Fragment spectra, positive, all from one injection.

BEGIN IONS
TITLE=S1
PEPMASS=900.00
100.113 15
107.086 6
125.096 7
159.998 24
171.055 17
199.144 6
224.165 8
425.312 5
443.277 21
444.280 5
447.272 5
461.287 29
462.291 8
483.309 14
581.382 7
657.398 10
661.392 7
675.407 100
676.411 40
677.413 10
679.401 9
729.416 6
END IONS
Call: Low-mass fragments fit 125.096 C8H13O+, 107.086 C8H11+, 100.113 C6H14N+. Formula: undetermined. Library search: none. RT = 11.7 min

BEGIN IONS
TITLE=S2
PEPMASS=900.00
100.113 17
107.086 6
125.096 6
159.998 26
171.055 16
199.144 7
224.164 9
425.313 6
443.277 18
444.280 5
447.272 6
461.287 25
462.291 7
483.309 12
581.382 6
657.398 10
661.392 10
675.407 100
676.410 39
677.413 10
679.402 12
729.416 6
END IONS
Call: Low-mass fragments fit 125.096 C8H13O+, 107.086 C8H11+, 100.113 C6H14N+. Formula: undetermined. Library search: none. RT = 11.7 min

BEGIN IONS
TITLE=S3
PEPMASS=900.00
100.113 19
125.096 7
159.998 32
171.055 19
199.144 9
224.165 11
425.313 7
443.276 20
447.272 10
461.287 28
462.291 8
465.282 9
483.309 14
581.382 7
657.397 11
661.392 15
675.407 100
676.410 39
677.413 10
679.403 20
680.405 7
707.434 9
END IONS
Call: Low-mass fragments fit 125.096 C8H13O+, 100.113 C6H14N+. Formula: undetermined. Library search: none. RT = 11.7 min

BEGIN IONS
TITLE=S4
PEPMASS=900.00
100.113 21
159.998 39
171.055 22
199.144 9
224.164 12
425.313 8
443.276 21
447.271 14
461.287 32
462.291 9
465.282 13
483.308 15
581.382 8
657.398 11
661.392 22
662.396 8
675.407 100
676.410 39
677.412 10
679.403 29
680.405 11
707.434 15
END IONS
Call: Low-mass fragments fit 100.113 C6H14N+. Formula: undetermined. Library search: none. RT = 11.8 min

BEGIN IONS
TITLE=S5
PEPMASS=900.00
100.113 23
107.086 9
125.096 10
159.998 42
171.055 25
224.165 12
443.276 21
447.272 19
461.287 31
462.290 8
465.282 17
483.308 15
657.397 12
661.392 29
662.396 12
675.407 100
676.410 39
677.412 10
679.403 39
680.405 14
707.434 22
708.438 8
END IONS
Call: Low-mass fragments fit 125.096 C8H13O+, 107.086 C8H11+, 100.113 C6H14N+. Formula: undetermined. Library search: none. RT = 11.8 min

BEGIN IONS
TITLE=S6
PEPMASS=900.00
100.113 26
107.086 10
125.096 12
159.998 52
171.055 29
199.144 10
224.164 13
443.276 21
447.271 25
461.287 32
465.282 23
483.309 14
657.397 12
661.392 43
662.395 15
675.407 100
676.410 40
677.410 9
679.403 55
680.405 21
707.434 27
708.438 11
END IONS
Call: Low-mass fragments fit 125.096 C8H13O+, 107.086 C8H11+, 100.113 C6H14N+. Formula: undetermined. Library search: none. RT = 11.8 min

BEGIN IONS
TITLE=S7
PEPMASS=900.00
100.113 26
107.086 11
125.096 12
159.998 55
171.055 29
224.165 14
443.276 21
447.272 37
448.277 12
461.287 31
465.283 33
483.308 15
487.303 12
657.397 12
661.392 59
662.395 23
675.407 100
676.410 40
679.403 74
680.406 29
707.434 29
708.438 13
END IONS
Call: Low-mass fragments fit 125.096 C8H13O+, 107.086 C8H11+, 100.113 C6H14N+. Formula: undetermined. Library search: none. RT = 11.8 min

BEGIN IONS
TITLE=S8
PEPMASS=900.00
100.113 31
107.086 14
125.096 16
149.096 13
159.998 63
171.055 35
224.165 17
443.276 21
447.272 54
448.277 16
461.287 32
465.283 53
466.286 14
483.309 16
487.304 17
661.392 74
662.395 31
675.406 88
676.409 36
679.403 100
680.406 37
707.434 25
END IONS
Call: Low-mass fragments fit 149.096 C10H13O+, 125.096 C8H13O+, 107.086 C8H11+, 100.113 C6H14N+. Formula: undetermined. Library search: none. RT = 11.8 min

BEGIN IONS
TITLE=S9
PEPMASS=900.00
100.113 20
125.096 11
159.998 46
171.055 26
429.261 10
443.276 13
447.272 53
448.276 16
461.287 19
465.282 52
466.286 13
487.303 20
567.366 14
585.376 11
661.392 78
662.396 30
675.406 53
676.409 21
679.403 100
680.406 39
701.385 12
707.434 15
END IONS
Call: Low-mass fragments fit 125.096 C8H13O+, 100.113 C6H14N+. Formula: undetermined. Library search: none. RT = 11.8 min

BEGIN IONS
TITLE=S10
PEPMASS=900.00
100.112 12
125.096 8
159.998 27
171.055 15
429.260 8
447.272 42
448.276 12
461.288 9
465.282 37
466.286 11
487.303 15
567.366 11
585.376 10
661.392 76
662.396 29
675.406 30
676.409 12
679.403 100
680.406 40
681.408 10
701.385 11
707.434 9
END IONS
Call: Low-mass fragments fit 125.096 C8H13O+, 100.112 C6H14N+. Formula: undetermined. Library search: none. RT = 11.8 min

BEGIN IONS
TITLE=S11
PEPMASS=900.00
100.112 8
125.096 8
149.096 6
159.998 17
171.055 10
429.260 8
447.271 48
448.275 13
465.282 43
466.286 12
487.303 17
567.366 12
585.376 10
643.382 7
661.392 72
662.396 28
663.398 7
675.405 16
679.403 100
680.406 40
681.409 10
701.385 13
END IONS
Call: Low-mass fragments fit 149.096 C10H13O+, 125.096 C8H13O+, 100.112 C6H14N+. Formula: undetermined. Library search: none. RT = 11.8 min

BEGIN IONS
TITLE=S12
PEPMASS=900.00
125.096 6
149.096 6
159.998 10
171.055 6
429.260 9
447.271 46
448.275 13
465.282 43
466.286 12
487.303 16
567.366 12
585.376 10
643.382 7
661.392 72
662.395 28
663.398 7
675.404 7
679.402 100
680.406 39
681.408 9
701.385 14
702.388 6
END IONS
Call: Low-mass fragments fit 149.096 C10H13O+, 125.096 C8H13O+. Formula: undetermined. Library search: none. RT = 11.8 min

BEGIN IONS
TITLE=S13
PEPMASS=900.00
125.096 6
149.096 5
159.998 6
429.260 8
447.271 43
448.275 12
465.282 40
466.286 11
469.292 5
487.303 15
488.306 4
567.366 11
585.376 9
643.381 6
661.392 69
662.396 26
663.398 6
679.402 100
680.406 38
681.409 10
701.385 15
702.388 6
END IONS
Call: Low-mass fragments fit 149.096 C10H13O+, 125.096 C8H13O+. Formula: undetermined. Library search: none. RT = 11.8 min

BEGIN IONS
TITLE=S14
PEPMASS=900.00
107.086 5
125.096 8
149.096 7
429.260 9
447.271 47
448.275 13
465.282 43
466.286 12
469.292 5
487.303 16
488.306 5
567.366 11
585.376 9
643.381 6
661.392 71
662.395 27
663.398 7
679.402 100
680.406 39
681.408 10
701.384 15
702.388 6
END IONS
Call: Low-mass fragments fit 149.096 C10H13O+, 125.096 C8H13O+. Formula: undetermined. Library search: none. RT = 11.8 min

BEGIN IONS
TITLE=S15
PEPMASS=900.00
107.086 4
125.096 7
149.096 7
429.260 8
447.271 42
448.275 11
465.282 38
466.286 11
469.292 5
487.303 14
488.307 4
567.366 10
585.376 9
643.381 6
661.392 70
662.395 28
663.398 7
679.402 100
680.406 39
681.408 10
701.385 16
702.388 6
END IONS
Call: Low-mass fragments fit 149.096 C10H13O+, 125.096 C8H13O+. Formula: undetermined. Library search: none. RT = 11.8 min

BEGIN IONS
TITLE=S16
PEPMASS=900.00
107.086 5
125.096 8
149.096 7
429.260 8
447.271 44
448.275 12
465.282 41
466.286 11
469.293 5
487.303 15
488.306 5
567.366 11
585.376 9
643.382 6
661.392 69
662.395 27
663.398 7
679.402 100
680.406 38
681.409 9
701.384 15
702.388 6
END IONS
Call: Low-mass fragments fit 149.096 C10H13O+, 125.096 C8H13O+. Formula: undetermined. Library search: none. RT = 11.8 min

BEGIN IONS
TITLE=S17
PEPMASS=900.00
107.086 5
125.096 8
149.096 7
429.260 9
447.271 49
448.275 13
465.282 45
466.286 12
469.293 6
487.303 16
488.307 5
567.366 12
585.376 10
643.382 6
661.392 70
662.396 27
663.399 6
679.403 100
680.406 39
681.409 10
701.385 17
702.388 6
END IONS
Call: Low-mass fragments fit 149.096 C10H13O+, 125.096 C8H13O+. Formula: undetermined. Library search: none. RT = 11.8 min

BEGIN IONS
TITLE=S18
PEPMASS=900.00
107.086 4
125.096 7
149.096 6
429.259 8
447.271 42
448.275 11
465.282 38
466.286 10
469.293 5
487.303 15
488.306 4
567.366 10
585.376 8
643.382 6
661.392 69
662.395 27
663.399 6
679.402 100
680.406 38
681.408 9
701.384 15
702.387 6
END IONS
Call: Low-mass fragments fit 149.096 C10H13O+, 125.096 C8H13O+. Formula: undetermined. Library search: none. RT = 11.9 min

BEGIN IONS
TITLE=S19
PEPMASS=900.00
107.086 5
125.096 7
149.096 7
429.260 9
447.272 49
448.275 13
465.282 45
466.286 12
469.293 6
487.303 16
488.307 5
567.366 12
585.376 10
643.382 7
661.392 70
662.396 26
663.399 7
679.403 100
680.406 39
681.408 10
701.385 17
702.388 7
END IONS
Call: Low-mass fragments fit 149.096 C10H13O+, 125.096 C8H13O+. Formula: undetermined. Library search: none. RT = 11.9 min

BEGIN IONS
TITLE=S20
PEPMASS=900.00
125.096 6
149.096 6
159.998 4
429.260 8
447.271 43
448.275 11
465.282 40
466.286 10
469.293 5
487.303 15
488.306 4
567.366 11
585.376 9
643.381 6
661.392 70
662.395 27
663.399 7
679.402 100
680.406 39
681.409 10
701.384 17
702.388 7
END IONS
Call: Low-mass fragments fit 149.096 C10H13O+, 125.096 C8H13O+. Formula: undetermined. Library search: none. RT = 11.9 min

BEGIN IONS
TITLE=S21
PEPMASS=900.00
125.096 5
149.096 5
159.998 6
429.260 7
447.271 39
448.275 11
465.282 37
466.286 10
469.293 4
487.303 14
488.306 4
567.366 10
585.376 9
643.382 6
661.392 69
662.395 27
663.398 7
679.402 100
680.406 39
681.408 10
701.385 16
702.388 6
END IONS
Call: Low-mass fragments fit 149.096 C10H13O+, 125.096 C8H13O+. Formula: undetermined. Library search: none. RT = 11.9 min

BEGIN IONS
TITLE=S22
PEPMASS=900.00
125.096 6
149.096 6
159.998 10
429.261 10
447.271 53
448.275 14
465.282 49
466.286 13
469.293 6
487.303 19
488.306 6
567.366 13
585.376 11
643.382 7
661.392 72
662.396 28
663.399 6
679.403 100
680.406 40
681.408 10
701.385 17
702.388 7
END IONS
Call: Low-mass fragments fit 149.096 C10H13O+, 125.096 C8H13O+. Formula: undetermined. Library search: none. RT = 11.9 min

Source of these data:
Mass spectrometer: Q Exactive HF
Preparation in this study: Mixture of known natural product standards analysed on a Q Exactive HF with DDA MS/MS or all-ion fragmentation.
This injection: method: all ion fragmentation (AIF), Q Exactive HF; material: mixture of known natural products; run type: standard
Title: DDA MS/MS and AIF of a mixture of known Natural Products.
